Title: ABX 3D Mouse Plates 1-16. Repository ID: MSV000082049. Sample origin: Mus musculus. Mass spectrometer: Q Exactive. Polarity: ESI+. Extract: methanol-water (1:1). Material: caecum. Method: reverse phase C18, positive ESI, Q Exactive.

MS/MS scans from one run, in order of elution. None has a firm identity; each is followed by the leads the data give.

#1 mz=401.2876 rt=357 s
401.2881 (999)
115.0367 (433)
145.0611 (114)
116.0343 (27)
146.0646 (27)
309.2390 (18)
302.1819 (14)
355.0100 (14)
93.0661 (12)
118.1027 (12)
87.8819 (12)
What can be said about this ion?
Tentative composition C20H42NaO6+. This scan alone may not settle the call. (p = 0.70).
Annotated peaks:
  m/z 115.0367 C3H8NaO3+
  m/z 401.2881 C20H42NaO6+ (precursor)

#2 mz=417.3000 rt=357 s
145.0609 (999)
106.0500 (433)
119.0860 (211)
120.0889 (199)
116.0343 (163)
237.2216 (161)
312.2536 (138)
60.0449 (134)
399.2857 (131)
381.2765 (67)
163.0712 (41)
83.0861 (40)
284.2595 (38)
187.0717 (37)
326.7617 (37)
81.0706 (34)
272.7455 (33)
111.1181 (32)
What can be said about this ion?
By mass alone: 145.0609 C5H9N2O3+, 119.0860 C9H11+, 116.0343 C4H6NO3+, 106.0500 C3H8NO3+, 60.0449 C2H6NO+. No formula scored well. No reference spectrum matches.

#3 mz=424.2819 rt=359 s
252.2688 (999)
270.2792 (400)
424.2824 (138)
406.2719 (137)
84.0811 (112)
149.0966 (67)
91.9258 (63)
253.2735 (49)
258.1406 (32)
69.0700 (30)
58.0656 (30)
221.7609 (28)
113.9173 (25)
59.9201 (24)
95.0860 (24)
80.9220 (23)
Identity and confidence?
C20H43NO6P+; most likely C20H42NO6P as [M+H]+. No structure assigned. (p = 0.89).
Annotated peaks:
  m/z 84.0811 C5H10N+
  m/z 149.0966 C10H13O+
  m/z 252.2688 C17H34N+
  m/z 270.2792 C17H36NO+
  m/z 406.2719 C20H41NO5P+
  m/z 424.2824 C20H43NO6P+ (precursor)

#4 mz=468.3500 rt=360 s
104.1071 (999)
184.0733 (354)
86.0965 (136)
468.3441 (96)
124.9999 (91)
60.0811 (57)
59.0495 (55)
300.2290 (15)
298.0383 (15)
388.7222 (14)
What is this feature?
By mass alone: 104.1071 C5H14NO+, 86.0965 C5H12N+, 60.0811 C3H10N+, 59.0495 C3H7O+. Commonly read as 104.1071 (choline), though other structures fit. No formula scored well. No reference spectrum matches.

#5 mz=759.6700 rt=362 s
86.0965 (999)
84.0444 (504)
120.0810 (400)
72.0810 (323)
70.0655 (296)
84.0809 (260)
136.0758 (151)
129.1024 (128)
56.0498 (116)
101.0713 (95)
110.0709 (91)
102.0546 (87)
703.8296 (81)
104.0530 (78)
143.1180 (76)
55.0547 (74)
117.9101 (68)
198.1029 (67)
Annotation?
By mass alone: 143.1180 C7H15N2O+, 136.0758 C8H10NO+, 120.0810 C8H10N+, 110.0709 C5H8N3+, 102.0546 C4H8NO2+, 101.0713 C4H9N2O+, 86.0965 C5H12N+, 84.0809 C5H10N+, 84.0444 C4H6NO+, 72.0810 C4H10N+, 70.0655 C4H8N+, 56.0498 C3H6N+, 55.0547 C4H7+. Commonly read as 136.0758 (tyrosine immonium), 120.0810 (phenylalanine immonium), 86.0965 (leucine or isoleucine immonium), though other structures fit. No formula scored well. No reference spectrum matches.

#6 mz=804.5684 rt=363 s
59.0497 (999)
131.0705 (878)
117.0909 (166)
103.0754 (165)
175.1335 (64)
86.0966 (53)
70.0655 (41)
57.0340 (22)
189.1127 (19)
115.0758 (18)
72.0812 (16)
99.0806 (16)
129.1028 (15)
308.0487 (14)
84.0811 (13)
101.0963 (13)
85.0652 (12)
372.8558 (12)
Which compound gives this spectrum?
Tentative composition C39H82NO15+. (p = 0.69).
Annotated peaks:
  m/z 59.0497 C3H7O+
  m/z 103.0754 C5H11O2+
  m/z 117.0909 C6H13O2+
  m/z 131.0705 C6H11O3+
  m/z 175.1335 C9H19O3+
Chance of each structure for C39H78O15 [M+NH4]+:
  CC(O)COC(C)COC(C)COC(C)COC(C)COC(C)COC(C)COC(C)COC(C)COC(C)COC(C)COC(C)COC(C)C(=O)O (in silico) (0.11)
  CC(O)COC(C)COC(C)COC(C)COC(C)COC(C)COC(C)COC(C)COC(C)COC(C)COC(C)COC(C)COCCC(=O)O (0.06)
  not listed (0.83)

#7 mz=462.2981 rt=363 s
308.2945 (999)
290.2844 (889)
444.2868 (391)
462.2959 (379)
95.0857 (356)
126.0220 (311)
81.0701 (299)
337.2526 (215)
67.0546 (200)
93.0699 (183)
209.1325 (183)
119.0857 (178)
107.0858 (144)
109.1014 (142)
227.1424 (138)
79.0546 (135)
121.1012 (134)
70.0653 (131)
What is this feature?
Likely the lipid LPE O-18:3 (C23H44NO6P, [M+H]+). (p = 0.82).
Annotated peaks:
  m/z 67.0546 C5H7+
  m/z 70.0653 C4H8N+
  m/z 79.0546 C6H7+
  m/z 81.0701 C6H9+
  m/z 93.0699 C7H9+
  m/z 95.0857 C7H11+
  m/z 107.0858 C8H11+
  m/z 109.1014 C8H13+
  m/z 119.0857 C9H11+
  m/z 121.1012 C9H13+
  m/z 209.1325 C16H17+
  m/z 227.1424 C16H19O+
  m/z 290.2844 C20H36N+
  m/z 308.2945 C20H38NO+
  m/z 444.2868 C23H43NO5P+
  m/z 462.2959 C23H45NO6P+ (precursor)

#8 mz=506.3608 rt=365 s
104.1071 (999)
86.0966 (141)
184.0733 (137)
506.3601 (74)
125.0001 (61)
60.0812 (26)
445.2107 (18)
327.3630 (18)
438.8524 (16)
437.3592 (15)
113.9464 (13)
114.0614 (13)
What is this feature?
Likely the lipid LPC O-18:2 (C26H52NO6P, [M+H]+). (p = 0.78).
Annotated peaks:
  m/z 86.0966 C5H12N+
  m/z 104.1071 C5H14NO+
  m/z 125.0001 C2H6O4P+
  m/z 184.0733 C5H15NO4P+
  m/z 506.3601 C26H53NO6P+ (precursor)
